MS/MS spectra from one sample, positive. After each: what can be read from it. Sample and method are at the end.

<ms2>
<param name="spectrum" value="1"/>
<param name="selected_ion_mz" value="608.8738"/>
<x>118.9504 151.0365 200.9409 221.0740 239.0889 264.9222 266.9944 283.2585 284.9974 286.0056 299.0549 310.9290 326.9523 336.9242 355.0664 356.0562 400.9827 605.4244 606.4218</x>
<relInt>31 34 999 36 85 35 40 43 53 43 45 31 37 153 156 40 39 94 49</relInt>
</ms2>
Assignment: Reads as salt cluster ion (C7H9N2O18Na7K+). This scan alone may not settle the call. Confidence 0.72. RT = 405 s

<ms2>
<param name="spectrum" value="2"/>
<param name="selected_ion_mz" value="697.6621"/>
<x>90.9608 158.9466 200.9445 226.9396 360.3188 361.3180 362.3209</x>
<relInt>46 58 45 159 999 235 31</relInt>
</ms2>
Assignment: Tentative composition C44H86N2NaO2+. This scan alone may not settle the call. Much of the strong signal is not assigned to this ion. RT = 391 s

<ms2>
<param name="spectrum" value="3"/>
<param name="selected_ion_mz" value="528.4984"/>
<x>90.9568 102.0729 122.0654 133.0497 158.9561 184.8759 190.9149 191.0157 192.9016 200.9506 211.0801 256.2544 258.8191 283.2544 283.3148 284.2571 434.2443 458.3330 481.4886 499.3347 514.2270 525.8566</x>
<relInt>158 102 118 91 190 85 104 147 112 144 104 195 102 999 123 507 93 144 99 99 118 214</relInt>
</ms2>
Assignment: Tentative composition C32H66NO4+. Much of the strong signal is not assigned to this ion. RT = 409 s

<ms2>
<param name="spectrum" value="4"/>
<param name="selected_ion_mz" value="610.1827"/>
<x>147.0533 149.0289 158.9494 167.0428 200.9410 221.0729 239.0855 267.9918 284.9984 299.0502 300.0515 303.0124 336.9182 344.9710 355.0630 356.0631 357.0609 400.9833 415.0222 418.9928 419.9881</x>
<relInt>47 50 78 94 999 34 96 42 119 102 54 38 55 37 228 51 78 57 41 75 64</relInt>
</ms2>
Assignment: Likely siloxane background ion. This scan alone may not settle the call. Confidence 0.93. RT = 410 s

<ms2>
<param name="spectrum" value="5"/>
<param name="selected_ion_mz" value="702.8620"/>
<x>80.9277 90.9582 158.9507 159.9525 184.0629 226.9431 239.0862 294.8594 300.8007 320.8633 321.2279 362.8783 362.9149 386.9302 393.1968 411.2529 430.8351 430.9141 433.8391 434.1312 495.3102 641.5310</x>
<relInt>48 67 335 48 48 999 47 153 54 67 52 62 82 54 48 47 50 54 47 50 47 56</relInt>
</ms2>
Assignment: Reads as salt cluster ion (C7H14O21P2Na9+). This scan alone may not settle the call. Confidence 0.63. RT = 407 s

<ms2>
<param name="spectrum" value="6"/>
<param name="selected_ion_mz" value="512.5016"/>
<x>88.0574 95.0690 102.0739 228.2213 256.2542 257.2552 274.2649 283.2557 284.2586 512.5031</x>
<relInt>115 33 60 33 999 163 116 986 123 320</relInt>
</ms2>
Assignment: Tentative composition C32H66NO3+. This scan alone may not settle the call. Much of the strong signal is not assigned to this ion. RT = 403 s

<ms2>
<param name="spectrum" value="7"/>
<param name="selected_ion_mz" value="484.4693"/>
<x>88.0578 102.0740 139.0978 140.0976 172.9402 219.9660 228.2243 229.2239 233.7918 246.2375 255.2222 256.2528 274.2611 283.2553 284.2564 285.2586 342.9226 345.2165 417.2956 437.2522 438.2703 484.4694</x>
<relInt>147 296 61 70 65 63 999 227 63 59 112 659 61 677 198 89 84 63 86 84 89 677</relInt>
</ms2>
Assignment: Ion formula C30H62NO3+; adduct and structure open. This scan alone may not settle the call. Much of the strong signal is not assigned to this ion. RT = 397 s

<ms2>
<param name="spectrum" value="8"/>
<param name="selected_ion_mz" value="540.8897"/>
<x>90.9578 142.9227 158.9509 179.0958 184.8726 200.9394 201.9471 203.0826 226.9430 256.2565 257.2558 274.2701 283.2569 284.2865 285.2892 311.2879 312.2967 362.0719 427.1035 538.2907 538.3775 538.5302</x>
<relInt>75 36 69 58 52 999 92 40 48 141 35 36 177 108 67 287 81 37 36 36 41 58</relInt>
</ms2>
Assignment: Likely inorganic or metal-containing ion. This scan alone may not settle the call. Confidence 0.77. RT = 410 s

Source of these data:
Instrument: maXis
Study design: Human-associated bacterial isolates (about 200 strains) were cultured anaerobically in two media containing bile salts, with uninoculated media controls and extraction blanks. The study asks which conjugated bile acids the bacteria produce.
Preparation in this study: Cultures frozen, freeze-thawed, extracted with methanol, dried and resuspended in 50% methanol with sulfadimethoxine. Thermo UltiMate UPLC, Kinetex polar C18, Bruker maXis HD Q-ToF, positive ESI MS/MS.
This injection: medium: reinforced clostridial medium with bile salts; strain: Lactobacillus gasseri EX336960VC07; method: polar C18 reverse phase, positive ESI, maXis Q-ToF; extract: methanol; time: 72 h anaerobic incubation; run type: medium control
Project: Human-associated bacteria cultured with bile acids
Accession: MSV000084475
